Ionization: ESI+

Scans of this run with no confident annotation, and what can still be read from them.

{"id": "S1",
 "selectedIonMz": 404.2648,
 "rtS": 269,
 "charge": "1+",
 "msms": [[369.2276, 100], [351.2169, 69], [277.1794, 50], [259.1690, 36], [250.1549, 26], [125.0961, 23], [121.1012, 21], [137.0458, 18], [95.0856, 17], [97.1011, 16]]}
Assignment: C20H38NO7+; most likely C20H34O7 as [M+NH4]+. No structure assigned.
Peak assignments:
369.2276: C20H33O6+ loss of H2O + NH3
351.2169: C20H31O5+ loss of 2 H2O + NH3
277.1794: C17H25O3+
259.1690: C17H23O2+
125.0961: C8H13O+
121.1012: C9H13+
97.1011: C7H13+
95.0856: C7H11+

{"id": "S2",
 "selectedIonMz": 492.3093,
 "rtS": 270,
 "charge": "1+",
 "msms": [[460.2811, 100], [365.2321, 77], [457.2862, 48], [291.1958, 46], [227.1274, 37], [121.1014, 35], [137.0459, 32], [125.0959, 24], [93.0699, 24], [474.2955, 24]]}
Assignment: Best ion formula, uncertain: C24H47NO7P+. This ion alone may not settle the call.
Peak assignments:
460.2811: C23H43NO6P+ loss of CH4O
227.1274: C12H19O4+
125.0959: C8H13O+
121.1014: C9H13+
93.0699: C7H9+

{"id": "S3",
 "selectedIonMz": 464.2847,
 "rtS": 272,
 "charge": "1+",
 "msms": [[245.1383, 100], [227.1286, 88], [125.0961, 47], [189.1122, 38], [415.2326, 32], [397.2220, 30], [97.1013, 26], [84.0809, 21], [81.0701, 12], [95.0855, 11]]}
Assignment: Best ion formula, uncertain: C22H42NO9+.
Peak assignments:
415.2326: C21H35O8+ loss of CH7NO
397.2220: C21H33O7+ loss of CH9NO2
245.1383: C12H21O5+
227.1286: C12H19O4+
189.1122: C9H17O4+
125.0961: C8H13O+
97.1013: C7H13+
95.0855: C7H11+
84.0809: C5H10N+
81.0701: C6H9+
